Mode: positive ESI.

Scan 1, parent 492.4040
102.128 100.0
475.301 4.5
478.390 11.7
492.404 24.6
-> Ion formula probably C30H54NO4+. (p = 0.50). Observed at 9.5 min.
Peak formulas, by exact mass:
102.128: C6H16N+
478.390: C29H52NO4+ loss of CH2
492.404: C30H54NO4+ precursor

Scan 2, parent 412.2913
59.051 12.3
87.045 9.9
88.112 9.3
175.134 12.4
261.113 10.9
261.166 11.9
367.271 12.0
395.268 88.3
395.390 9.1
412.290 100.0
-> Losses from the precursor: CH3NO to 367.271. By mass alone: 88.112 C5H14N+, 87.045 C4H7O2+. Observed at 11.3 min.

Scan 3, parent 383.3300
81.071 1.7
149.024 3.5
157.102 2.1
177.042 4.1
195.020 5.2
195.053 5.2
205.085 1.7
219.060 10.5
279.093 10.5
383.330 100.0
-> By mass alone: 157.102 C12H13+, 81.071 C6H9+. Observed at 9.5 min.

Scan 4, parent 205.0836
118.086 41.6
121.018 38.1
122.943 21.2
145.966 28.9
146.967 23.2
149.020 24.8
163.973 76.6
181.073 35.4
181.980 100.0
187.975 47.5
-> Losses from the precursor: C4H8 to 149.020. By mass alone: 118.086 C5H12NO2+. Observed at 16.9 min.

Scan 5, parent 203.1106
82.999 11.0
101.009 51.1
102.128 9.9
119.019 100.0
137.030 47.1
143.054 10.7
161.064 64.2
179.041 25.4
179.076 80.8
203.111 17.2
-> Losses from the precursor: C3H6 to 161.064. Observed at 17.7 min.

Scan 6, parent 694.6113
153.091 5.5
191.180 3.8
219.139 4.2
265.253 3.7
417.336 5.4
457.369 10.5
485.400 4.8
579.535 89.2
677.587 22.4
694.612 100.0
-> Losses from the precursor: NH3 to 677.587. Tentative formulas, best first: C46H80NO3+ 0.82. The first would be C46H76O3 as [M+NH4]+. If C46H80NO3+: fragments: 677.587 C46H77O3+, 485.400 C32H53O3+, 457.369 C30H49O3+, 417.336 C27H45O3+, 265.253 C18H33O+, 219.139 C14H19O2+, 191.180 C14H23+, 153.091 C9H13O2+. Observed at 10.1 min.

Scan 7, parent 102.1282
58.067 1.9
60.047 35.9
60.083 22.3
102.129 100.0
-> Ion formula probably C6H16N+. Observed at 9.6 min.

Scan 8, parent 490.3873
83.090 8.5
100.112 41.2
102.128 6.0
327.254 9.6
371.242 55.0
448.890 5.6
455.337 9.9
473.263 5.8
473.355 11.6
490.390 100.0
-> By mass alone: 102.128 C6H16N+, 100.112 C6H14N+. Observed at 9.9 min.

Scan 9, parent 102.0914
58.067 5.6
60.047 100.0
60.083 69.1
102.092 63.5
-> Ion formula probably C5H12NO+. Observed at 9.5 min.

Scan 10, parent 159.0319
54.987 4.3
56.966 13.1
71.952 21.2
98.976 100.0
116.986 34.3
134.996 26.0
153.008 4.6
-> Reads as inorganic or metal-containing ion. (p = 0.80). Observed at 18.1 min.

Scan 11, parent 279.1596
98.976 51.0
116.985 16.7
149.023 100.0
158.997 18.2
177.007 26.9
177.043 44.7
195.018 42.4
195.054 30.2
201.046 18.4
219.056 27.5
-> Likely formula C16H22O4 ([M+H]+, ion C16H23O4+). Some main peaks are unassigned, so the spectrum may be mixed. Observed at 10.7 min.

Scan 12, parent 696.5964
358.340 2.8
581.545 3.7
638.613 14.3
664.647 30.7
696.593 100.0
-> Ion formula probably C45H78NO4+. This scan alone may not settle the call. Observed at 9.3 min.

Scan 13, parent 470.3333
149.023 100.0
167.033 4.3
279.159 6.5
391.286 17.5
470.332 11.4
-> Tentative formulas, best first: C26H45N3NaO3+ 0.09. Observed at 9.8 min.

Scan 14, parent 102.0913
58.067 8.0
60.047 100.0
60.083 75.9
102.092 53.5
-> Ion formula probably C5H12NO+. Observed at 15.2 min.

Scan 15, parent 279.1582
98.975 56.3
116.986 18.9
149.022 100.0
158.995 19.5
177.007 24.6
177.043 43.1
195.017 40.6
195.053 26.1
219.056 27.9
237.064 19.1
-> Likely formula C16H22O4 ([M+H]+, ion C16H23O4+). Some main peaks are unassigned, so the spectrum may be mixed. Observed at 10.3 min.

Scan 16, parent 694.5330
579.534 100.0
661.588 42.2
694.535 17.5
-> Ion formula C37H77NO8P+; adduct and structure open. Observed at 11.2 min.

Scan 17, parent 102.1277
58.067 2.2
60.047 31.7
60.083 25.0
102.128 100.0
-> Ion formula probably C6H16N+. Observed at 10.6 min.

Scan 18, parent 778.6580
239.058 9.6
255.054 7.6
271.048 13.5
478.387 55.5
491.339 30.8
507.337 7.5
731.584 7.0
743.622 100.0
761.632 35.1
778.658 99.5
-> Losses from the precursor: NH3 to 761.632, H2O + NH3 to 743.622. Observed at 9.8 min.

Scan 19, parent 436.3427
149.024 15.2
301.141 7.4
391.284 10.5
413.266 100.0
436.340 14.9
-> Ion formula C26H46NO4+; adduct and structure open. This scan alone may not settle the call. Some main peaks are unassigned, so the spectrum may be mixed. Observed at 10.9 min.

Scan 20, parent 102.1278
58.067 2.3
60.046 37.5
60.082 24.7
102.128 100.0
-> Ion formula probably C6H16N+. Observed at 10.3 min.

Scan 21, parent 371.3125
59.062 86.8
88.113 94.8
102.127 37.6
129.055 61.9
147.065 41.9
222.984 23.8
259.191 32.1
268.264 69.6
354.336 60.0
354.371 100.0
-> By mass alone: 129.055 C6H9O3+, 102.127 C6H16N+, 88.113 C5H14N+. Observed at 14.4 min.

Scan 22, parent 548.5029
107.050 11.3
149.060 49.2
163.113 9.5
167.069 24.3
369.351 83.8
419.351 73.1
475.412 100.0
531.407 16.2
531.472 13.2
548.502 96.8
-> Tentatively Irganox 1076, CCCCCCCCCCCCCCCCCCOC(=O)CCc1cc(C(C)(C)C)c(O)c(C(C)(C)C)c1 or a related isomer (C35H62O3, [M+NH4]+). (p = 0.51). Observed at 11.3 min.
Structure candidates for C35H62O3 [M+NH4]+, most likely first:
Irganox 1076, CCCCCCCCCCCCCCCCCCOC(=O)CCc1cc(C(C)(C)C)c(O)c(C(C)(C)C)c1 (51%)
octadecyl 3-(2,3-ditert-butyl-4-hydroxyphenyl)propanoate, CCCCCCCCCCCCCCCCCCOC(=O)CCc1ccc(O)c(C(C)(C)C)c1C(C)(C)C (6%)
CC(C)CCCCCCCCCCCCCCCOC(=O)CCc1cc(C(C)(C)C)c(O)c(C(C)(C)C)c1 (5%)
octadecyl 3-(2,6-ditert-butyl-4-hydroxyphenyl)propanoate, CCCCCCCCCCCCCCCCCCOC(=O)CCc1c(C(C)(C)C)cc(O)cc1C(C)(C)C (5%)
octadecyl 3-(2,5-ditert-butyl-4-hydroxyphenyl)propanoate, CCCCCCCCCCCCCCCCCCOC(=O)CCc1cc(C(C)(C)C)c(O)cc1C(C)(C)C (4%)
not listed (29%)
Peak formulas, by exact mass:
107.050: C7H7O+
149.060: C9H9O2+
167.069: C9H11O3+
419.351: C27H47O3+
475.412: C31H55O3+ loss of C4H11N
548.502: C35H66NO3+ precursor

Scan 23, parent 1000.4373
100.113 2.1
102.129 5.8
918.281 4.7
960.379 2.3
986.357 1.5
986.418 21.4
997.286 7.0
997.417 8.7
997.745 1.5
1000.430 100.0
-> By mass alone: 102.129 C6H16N+, 100.113 C6H14N+. Observed at 10.5 min.

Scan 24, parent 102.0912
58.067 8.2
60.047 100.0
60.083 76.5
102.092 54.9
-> Ion formula probably C5H12NO+. Observed at 13.6 min.

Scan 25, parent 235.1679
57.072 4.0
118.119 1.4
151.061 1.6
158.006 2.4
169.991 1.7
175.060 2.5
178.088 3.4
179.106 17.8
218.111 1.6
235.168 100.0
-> Ion formula probably C15H23O2+. The call may need more than this one scan. (p = 0.66). Observed at 11.1 min.
Structure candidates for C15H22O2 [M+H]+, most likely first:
3,5-Ditert-butyl-4-hydroxybenzaldehyde, CC(C)(C)c1cc(C=O)cc(C(C)(C)C)c1O (49%)
3,5-Di-tert-butylsalicylaldehyde, CC(C)(C)c1cc(C=O)c(O)c(C(C)(C)C)c1 (10%)
not listed (41%)
Peak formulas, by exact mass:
179.106: C11H15O2+ loss of C4H8
235.168: C15H23O2+ precursor

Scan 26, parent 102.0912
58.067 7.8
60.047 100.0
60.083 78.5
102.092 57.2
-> Ion formula probably C5H12NO+. Observed at 16.2 min.

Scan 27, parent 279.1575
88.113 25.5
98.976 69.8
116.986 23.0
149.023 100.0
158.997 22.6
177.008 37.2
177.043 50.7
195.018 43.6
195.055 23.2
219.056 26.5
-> Likely formula C16H22O4 ([M+H]+, ion C16H23O4+). Some main peaks are unassigned, so the spectrum may be mixed. Observed at 9.5 min.

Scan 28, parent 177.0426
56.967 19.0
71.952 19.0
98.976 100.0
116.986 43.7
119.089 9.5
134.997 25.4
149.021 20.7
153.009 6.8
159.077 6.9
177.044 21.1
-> Probably not a sample metabolite as such: calcium adduct ion, CaC5H13O4+. This scan alone may not settle the call. (p = 0.93). Observed at 18.0 min.

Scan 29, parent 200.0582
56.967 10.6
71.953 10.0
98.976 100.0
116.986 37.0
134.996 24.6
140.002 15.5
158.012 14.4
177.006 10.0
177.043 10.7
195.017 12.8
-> Probably not a sample metabolite as such: calcium adduct ion, CaC7H14NO3+. (p = 0.80). Observed at 18.0 min.

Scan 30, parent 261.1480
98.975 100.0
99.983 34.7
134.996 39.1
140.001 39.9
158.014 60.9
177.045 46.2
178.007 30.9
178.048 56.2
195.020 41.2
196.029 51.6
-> Ion formula C16H21O3+; adduct and structure open. Another ion of the same compound would help confirm this. Some main peaks are unassigned, so the spectrum may be mixed. Observed at 10.7 min.

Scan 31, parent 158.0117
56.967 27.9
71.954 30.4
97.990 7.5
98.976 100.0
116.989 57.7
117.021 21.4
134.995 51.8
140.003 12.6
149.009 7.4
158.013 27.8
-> Probably not a sample metabolite as such: calcium adduct ion, CaC4H8NO3+. (p = 0.91). Observed at 18.0 min.

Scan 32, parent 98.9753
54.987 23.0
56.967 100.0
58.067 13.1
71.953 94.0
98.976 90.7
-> Reads as inorganic or metal-containing ion. (p = 0.80). Observed at 18.1 min.

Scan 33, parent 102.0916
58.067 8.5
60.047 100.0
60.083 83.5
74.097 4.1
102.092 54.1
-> Ion formula probably C5H12NO+. Observed at 14.8 min.

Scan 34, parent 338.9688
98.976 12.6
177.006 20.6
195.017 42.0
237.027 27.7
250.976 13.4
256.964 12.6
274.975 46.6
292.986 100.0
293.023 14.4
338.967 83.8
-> No annotation. Observed at 17.8 min.

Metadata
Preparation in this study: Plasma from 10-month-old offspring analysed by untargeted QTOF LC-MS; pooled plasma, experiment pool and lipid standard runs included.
Material: lipid standards
Run type: standard
Project: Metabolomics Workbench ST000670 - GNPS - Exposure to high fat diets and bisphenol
